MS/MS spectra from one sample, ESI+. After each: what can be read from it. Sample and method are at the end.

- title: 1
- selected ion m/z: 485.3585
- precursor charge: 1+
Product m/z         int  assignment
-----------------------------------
    81.0710           2
    84.0814           6 C5H10N+ tetrahydropyridinium (piperidine type)
   102.0918         100  C5H12NO+
   103.0965           4
   123.0456           1
   123.1173           6    C9H15+
   128.1086           5
   140.0701           4 C7H10NO2+
   184.1697          28 C11H22NO+
   185.1756           2
   202.1101           4
   302.1960          14 C15H28NO5+
   303.2049           3
   345.2404           1
   385.2760           5
   485.3582          93 C26H49N2O6+ (precursor)
[M+H]+ of C26H48N2O6, probably CC1(C)CC(OC(=O)CCC(=O)OC2CC(C)(C)N(CCO)C(C)(C)C2)CC(C)(C)N1CCO. Class: Piperidines. (p = 0.71). Retention time: 1.2 min.
Structure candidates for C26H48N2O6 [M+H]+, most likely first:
CC1(C)CC(OC(=O)CCC(=O)OC2CC(C)(C)N(CCO)C(C)(C)C2)CC(C)(C)N1CCO 71%
CCON1C(C)(C)CC(OC(=O)CCC(=O)OC2CC(C)(C)N(OCC)C(C)(C)C2)CC1(C)C 4%
none of these 25%

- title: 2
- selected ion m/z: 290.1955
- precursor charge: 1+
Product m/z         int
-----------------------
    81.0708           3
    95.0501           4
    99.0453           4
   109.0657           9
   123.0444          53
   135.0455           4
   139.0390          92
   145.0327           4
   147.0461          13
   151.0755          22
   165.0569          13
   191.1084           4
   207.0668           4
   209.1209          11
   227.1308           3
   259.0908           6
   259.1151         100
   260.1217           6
Unknown. Retention time: 1.3 min.

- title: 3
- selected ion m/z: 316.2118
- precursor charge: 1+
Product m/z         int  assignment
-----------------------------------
    81.0703           2
    84.0814           5   C5H10N+
    85.0653           5    C5H9O+
    87.0445           5   C4H7O2+
    99.0446           4   C5H7O2+
   102.0916           4  C5H12NO+
   115.0392           5   C5H7O3+
   116.0706           2
   123.1170           6    C9H15+
   142.1224           2
   144.0655           2
   159.0652          18  C7H11O4+
   176.0916          19 C7H14NO4+
   214.1443           2
   216.1230          87 C10H18NO4+
   217.1263          12
   300.1916           3
   316.2116         100 C16H30NO5+ (precursor)
Tentatively COC(=O)CCC(=O)OCCN1C(C)(C)CC(O)CC1(C)C (C16H29NO5, [M+H]+). (p = 0.64). Retention time: 1.3 min.
Structure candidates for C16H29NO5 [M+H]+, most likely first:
COC(=O)CCC(=O)OCCN1C(C)(C)CC(O)CC1(C)C 64%
C=C(CC(=O)OC)OOCCN1C(C)(C)CC(O)CC1(C)C 6%
COC(=O)CCC(=O)OCCN1C(C)(C)CCC(O)C1(C)C 3%
none of these 27%

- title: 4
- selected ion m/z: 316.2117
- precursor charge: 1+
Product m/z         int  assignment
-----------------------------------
    84.0814           5   C5H10N+
    85.0654           5    C5H9O+
    86.0977           1
    87.0446           9   C4H7O2+
    99.0457           4
   102.0918           5  C5H12NO+
   115.0391           5   C5H7O3+
   123.1171           5    C9H15+
   144.0671           3
   149.0616           2
   150.0647           2
   159.0651          21  C7H11O4+
   176.0916          23 C7H14NO4+
   177.0974           3
   216.0938           3
   216.1229          89 C10H18NO4+
   217.1266          12
   316.2115         100 C16H30NO5+ (precursor)
Tentatively COC(=O)CCC(=O)OCCN1C(C)(C)CC(O)CC1(C)C (C16H29NO5, [M+H]+). (p = 0.64). Retention time: 1.2 min.
Structure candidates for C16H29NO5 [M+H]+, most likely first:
COC(=O)CCC(=O)OCCN1C(C)(C)CC(O)CC1(C)C 64%
C=C(CC(=O)OC)OOCCN1C(C)(C)CC(O)CC1(C)C 6%
COC(=O)CCC(=O)OCCN1C(C)(C)CCC(O)C1(C)C 3%
none of these 27%

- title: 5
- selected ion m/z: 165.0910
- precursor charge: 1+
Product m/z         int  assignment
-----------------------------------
    81.0705           4
    84.9602          28
    93.0703           4 C7H9+ (loss of C3H4O2)
    95.0860           8 C7H11+ (loss of C3H2O2)
   102.9706           7
   107.0496           3
   107.0859           6 C8H11+ (loss of C2H2O2)
   109.0650           6 C7H9O+ (loss of C3H4O)
   118.9632           4
   119.0857           4
   123.0806         100
   124.0855          12
   141.9807          11
   142.9686           5
   147.0804           4 C10H11O+ (loss of H2O)
   148.1121           4
   149.0597           5 C9H9O2+ (loss of CH4)
   165.0909           7 C10H13O2+ (precursor)
Likely formula C10H12O2 ([M+H]+, ion C10H13O2+). (p = 0.83). Retention time: 1.2 min.

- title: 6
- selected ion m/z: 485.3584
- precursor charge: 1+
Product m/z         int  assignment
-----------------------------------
    81.0710           2
    84.0813           7 C5H10N+ tetrahydropyridinium (piperidine type)
   102.0918          96  C5H12NO+
   103.0892           1
   103.0950           5
   123.1172          10    C9H15+
   128.1071           7  C7H14NO+
   140.0698           2
   162.0774           1
   184.1694          26 C11H22NO+
   185.1739           4
   202.1104           7
   302.1962          15 C15H28NO5+
   303.2039           3
   324.2207           1
   385.2706           6 C20H37N2O5+
   386.2775           2
   485.3584         100 C26H49N2O6+ (precursor)
[M+H]+ of C26H48N2O6, probably CC1(C)CC(OC(=O)CCC(=O)OC2CC(C)(C)N(CCO)C(C)(C)C2)CC(C)(C)N1CCO. (p = 0.71). Retention time: 1.2 min.
Structure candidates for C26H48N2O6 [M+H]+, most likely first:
CC1(C)CC(OC(=O)CCC(=O)OC2CC(C)(C)N(CCO)C(C)(C)C2)CC(C)(C)N1CCO 71%
CCON1C(C)(C)CC(OC(=O)CCC(=O)OC2CC(C)(C)N(OCC)C(C)(C)C2)CC1(C)C 4%
none of these 25%

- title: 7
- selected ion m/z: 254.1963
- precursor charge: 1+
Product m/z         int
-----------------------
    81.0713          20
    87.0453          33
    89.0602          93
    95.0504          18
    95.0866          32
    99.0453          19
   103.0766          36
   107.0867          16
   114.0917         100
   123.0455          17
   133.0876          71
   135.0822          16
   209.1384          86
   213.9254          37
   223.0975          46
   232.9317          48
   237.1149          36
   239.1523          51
Tentative composition C11H28NO5+. Retention time: 1.2 min.

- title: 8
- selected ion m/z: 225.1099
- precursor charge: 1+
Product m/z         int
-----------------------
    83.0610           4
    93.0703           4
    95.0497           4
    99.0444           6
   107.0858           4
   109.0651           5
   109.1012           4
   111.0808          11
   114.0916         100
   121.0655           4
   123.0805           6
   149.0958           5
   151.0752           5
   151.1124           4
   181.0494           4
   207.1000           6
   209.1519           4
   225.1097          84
Tentative composition C10H18NaO4+. Much of the strong signal is not assigned to this ion. Retention time: 1.2 min.

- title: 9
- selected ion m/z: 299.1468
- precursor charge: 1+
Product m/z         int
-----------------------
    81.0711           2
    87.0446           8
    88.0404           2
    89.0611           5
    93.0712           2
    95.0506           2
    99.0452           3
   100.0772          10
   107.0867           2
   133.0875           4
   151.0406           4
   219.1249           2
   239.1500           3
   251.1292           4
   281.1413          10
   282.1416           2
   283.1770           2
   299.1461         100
Tentative composition C13H24NaO6+. This scan alone may not settle the call. Retention time: 1.3 min.

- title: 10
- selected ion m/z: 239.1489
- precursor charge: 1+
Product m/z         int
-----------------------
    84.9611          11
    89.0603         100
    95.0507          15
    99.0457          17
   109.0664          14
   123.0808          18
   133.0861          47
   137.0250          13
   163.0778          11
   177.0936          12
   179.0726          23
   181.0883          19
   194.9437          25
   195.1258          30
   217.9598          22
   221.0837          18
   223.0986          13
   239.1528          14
Tentatively pentaethylene glycol, OCCOCCOCCOCCOCCO or a related isomer (C10H22O6, [M+H]+). Retention time: 1.2 min.

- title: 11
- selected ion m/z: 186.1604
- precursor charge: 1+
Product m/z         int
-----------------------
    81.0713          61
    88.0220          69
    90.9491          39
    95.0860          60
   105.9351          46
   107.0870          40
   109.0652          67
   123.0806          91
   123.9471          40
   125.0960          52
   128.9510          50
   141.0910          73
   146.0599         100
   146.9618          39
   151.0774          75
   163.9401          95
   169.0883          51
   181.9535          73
Fragments with one fitting formula: 95.0860 C7H11+. Retention time: 1.2 min.

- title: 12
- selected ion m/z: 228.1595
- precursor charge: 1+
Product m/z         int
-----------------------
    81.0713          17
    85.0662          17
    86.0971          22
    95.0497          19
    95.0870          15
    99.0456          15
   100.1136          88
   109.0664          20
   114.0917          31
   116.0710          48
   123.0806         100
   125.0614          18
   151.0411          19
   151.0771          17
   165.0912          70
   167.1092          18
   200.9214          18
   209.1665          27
Ion formula C12H22NO3+; adduct and structure open. This scan alone may not settle the call. Retention time: 1.3 min.

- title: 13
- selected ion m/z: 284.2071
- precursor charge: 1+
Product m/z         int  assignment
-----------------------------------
    81.0710           5
    86.0977           5
    87.0445          38   C4H7O2+
    89.0603          74   C4H9O2+
    99.0457           6
   103.0393          36   C4H7O3+
   103.0767          14
   133.0877          61
   134.0905           5
   177.1137           5
   202.1103          16
   215.0620          15
   219.1253           6
   221.1053          15
   239.1488         100 C10H23O6+ (loss of C2H7N)
   240.1561          18
   245.0720           5
   267.1622          16
Likely formula C12H26O6 ([M+NH4]+, ion C12H30NO6+). (p = 0.79). Retention time: 1.2 min.
Structure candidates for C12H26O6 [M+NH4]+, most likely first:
3,6,9,12,15-Pentaoxaheptadecan-1-ol, CCOCCOCCOCCOCCOCCO 29%
none of these 71%

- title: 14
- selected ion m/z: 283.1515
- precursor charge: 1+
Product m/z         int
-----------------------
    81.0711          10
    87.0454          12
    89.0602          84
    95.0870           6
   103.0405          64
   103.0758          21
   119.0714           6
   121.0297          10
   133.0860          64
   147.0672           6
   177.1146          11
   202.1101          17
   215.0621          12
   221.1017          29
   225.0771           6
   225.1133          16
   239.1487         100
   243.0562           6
Fragments with one fitting formula: 133.0860 C6H13O3+, 103.0758 C5H11O2+, 89.0602 C4H9O2+. Retention time: 1.2 min.

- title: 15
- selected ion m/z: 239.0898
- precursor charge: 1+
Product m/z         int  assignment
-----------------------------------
    89.0603         100   C4H9O2+
    95.0507          12
    95.0869          13
    99.0446          16   C5H7O2+
   123.0821          11
   133.0860          58  C6H13O3+
   137.0251          13
   175.0775          10
   179.0704          23 C10H11O3+ (loss of H5NaO2)
   181.0522          12
   193.0891          11
   194.9438          20
   195.1256          26
   216.0580          10
   217.9591          19
   221.0837          11
   223.0988          10
   239.0890          46 C10H16NaO5+ (precursor)
Likely formula C10H16O5 ([M+Na]+, ion C10H16NaO5+). This scan alone may not settle the call. (p = 0.82). Retention time: 1.2 min.

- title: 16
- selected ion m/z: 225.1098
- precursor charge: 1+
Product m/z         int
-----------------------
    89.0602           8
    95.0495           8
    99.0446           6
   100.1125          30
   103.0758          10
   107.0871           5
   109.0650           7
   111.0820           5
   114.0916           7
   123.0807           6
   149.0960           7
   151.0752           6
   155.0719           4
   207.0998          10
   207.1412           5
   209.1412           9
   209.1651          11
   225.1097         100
Likely formula C10H18O4 ([M+Na]+, ion C10H18NaO4+). Retention time: 1.3 min.

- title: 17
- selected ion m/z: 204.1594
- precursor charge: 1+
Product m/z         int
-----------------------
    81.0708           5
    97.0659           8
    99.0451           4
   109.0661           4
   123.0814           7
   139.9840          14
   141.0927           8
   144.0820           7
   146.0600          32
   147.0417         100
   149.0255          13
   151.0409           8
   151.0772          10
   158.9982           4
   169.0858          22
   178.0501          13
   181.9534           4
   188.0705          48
Tentative composition C10H22NO3+. The call may need more than this one scan. Much of the strong signal is not assigned to this ion. Retention time: 1.2 min.

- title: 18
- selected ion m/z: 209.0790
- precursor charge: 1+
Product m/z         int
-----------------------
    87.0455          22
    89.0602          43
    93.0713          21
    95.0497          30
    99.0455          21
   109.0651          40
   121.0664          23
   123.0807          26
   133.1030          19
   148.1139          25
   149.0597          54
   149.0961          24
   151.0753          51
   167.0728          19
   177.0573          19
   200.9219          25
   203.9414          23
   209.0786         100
Tentative composition C9H14NaO4+. The call may need more than this one scan. Retention time: 1.2 min.

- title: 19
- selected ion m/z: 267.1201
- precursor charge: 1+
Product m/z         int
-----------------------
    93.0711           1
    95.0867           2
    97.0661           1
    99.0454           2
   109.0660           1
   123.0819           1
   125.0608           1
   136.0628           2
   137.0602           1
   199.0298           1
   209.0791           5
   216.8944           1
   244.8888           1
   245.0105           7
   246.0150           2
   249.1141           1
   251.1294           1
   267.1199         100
Tentative composition C12H20NaO5+. This scan alone may not settle the call. Retention time: 1.3 min.

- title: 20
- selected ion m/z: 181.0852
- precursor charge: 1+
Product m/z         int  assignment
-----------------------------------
    90.9483           9
    93.0705          24 C7H9+ (loss of C3H4O3)
    95.0497          32 C6H7O+ (loss of C4H6O2)
    95.0860          10 C7H11+ (loss of C3H2O3)
    99.0446          20 C5H7O2+ (loss of C5H6O)
   113.9640         100
   121.0651          24 C8H9O+ (loss of C2H4O2)
   123.0444          20 C7H7O2+ (loss of C3H6O)
   123.0807          75
   131.9744          51
   135.0805          26
   137.0177           9
   139.0753          12 C8H11O2+ (loss of C2H2O)
   141.9587          24
   159.9692          32
   163.0754          18 C10H11O2+ (loss of H2O)
   165.0910          17
   181.0854          64 C10H13O3+ (precursor)
Tentative composition C10H13O3+. (p = 0.67). Retention time: 1.3 min.

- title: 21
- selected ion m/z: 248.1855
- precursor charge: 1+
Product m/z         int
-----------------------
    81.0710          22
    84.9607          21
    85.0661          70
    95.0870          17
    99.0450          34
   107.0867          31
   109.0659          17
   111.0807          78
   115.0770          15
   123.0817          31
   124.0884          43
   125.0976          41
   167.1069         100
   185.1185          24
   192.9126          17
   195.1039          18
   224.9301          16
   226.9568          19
Tentative composition C12H26NO4+. This scan alone may not settle the call. Retention time: 1.3 min.

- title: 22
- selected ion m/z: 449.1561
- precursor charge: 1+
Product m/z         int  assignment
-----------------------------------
    84.0455          12
    91.0758           3
   101.0723           4
   123.0450          15   C7H7O2+
   130.0500          67  C5H8NO3+
   132.9548           3
   147.0454           5
   147.0765         100 C5H11N2O3+
   148.0812           4
   151.0411          45
   193.0527           5
   227.9116           3
   303.0864          76 C16H15O6+
   304.0940           8
Likely formula C21H24N2O9 ([M+H]+, ion C21H25N2O9+). (p = 0.88). Retention time: 1.3 min.
Structure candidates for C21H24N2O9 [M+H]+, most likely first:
NC(=O)CCC(NCc1c(O)cc(O)c2c1OC(c1ccc(O)c(O)c1)C(O)C2)C(=O)O (in silico) 15%
none of these 85%

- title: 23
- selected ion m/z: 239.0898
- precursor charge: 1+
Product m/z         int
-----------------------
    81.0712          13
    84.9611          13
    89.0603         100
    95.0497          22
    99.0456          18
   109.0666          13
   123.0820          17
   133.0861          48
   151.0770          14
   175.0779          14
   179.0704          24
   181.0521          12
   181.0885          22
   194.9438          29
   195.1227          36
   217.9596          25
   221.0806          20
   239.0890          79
Ion formula C10H16NaO5+; adduct and structure open. This scan alone may not settle the call. Retention time: 1.3 min.

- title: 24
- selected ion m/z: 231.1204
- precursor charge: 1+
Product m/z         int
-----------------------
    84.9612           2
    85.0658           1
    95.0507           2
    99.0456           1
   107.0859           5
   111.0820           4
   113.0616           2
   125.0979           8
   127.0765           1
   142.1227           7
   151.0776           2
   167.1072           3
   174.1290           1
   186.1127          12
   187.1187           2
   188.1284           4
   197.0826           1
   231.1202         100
Ion formula C9H20NaO5+; adduct and structure open. Another ion of the same compound would help confirm this. Retention time: 1.3 min.

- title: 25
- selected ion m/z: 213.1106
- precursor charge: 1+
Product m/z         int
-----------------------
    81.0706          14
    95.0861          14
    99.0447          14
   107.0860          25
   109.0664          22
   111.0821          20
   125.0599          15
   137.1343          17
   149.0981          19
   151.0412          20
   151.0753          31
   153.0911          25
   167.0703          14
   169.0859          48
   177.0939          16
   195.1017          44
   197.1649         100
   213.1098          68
Fragments with one fitting formula: 125.0599 C7H9O2+. Retention time: 1.3 min.

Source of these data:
Species: Homo sapiens
Acquired on: Q Exactive
Preparation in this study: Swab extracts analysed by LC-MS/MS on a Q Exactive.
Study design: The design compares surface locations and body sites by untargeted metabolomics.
Sample: material: skin swab
Project: MS Human habitat Group 3
Repository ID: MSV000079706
